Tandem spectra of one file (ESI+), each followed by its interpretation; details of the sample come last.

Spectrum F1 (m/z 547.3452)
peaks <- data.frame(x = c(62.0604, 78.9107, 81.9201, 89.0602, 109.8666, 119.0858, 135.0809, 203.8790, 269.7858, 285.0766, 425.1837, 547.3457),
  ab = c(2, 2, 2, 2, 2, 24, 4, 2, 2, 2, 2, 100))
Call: Best ion formula, uncertain: C26H52NaO10+. This ion alone may not settle the call. It comes off at 5.5 min.
Peak formulas, by exact mass: 89.0602 = C4H9O2+; 119.0858 = C9H11+; 135.0809 = C9H11O+; 547.3457 = C26H52NaO10+ (precursor)

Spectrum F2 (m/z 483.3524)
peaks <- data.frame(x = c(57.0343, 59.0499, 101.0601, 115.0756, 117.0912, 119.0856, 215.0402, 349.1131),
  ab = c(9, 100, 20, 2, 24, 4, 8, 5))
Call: Tentatively PPG (8), CC(O)COC(C)COC(C)COC(C)COC(C)COC(C)COC(C)COC(C)CO (C24H50O9, [M+H]+). Class: Organooxygen compounds. It comes off at 5.5 min.
Possible structures for C24H50O9 [M+H]+ (probability): PPG (8), CC(O)COC(C)COC(C)COC(C)COC(C)COC(C)COC(C)COC(C)CO: 0.58; other: 0.42
Peak formulas, by exact mass: 57.0343 = C3H5O+; 59.0499 = C3H7O+; 101.0601 = C5H9O2+; 117.0912 = C6H13O2+; 215.0402 = C5H11O9+

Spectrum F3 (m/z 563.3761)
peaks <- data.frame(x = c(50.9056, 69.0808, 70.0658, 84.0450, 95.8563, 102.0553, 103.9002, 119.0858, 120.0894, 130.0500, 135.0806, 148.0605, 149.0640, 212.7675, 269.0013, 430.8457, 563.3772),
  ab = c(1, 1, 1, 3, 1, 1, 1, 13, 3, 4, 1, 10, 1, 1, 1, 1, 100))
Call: Composition C27H56NaO10+; not identified further. This ion alone may not settle the call. It comes off at 5.5 min.

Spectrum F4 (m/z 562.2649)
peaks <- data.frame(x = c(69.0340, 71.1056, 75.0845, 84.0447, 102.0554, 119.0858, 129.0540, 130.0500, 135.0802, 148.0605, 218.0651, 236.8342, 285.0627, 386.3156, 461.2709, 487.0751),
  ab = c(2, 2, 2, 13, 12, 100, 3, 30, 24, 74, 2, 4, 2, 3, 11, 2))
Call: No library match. No formula scored well. Small ions: 130.0500 C5H8NO3+, 119.0858 C9H11+, 102.0554 C4H8NO2+, 84.0447 C4H6NO+. It comes off at 5.6 min.

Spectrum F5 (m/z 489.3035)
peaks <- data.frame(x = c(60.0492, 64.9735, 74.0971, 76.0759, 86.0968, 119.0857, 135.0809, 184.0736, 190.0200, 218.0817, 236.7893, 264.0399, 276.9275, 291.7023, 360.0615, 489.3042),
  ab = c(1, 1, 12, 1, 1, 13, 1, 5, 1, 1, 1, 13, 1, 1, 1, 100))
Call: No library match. No formula scored well. Small ions: 135.0809 C9H11O+, 119.0857 C9H11+, 86.0968 C5H12N+, 76.0759 C3H10NO+, 74.0971 C4H12N+. It comes off at 5.6 min.

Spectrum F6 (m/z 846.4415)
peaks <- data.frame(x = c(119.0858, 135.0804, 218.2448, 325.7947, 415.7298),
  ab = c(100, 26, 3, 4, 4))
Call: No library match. No formula scored well. Small ions: 135.0804 C9H11O+, 119.0858 C9H11+. It comes off at 5.6 min.

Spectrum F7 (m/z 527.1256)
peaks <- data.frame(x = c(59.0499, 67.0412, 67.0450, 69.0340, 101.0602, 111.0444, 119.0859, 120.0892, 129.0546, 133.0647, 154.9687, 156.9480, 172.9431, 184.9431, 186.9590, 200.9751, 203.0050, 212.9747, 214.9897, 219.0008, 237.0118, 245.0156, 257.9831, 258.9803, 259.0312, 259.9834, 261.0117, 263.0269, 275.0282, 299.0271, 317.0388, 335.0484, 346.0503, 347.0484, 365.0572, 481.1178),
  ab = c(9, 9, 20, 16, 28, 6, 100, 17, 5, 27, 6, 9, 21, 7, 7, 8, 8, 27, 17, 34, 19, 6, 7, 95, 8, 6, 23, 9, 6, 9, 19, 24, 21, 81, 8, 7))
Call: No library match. Candidate ion formulas, none certain: C20H23N4O13+ (score 0.22, explains 81%). Small ions: 133.0647 C9H9O+, 129.0546 C6H9O3+, 119.0859 C9H11+, 111.0444 C6H7O2+, 101.0602 C5H9O2+, 69.0340 C4H5O+. It comes off at 5.6 min.

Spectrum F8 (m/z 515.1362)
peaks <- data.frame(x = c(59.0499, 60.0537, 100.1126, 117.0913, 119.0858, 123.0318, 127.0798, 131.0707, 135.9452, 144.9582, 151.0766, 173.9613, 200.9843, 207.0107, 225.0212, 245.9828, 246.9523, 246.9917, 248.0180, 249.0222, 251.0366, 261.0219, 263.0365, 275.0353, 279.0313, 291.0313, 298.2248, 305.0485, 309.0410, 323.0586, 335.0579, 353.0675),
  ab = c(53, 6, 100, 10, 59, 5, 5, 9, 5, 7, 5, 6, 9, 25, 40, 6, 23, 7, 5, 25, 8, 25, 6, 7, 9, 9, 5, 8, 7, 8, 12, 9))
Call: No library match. No formula scored well. Small ions: 131.0707 C6H11O3+, 119.0858 C9H11+, 117.0913 C6H13O2+, 100.1126 C6H14N+. It comes off at 5.6 min.

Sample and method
Species: Bathymodiolus gladius
Mass spectrometer: Q Exactive
Preparation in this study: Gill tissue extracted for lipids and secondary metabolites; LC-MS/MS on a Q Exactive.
Material: gill tissue
Title: Bathymodiolus comp
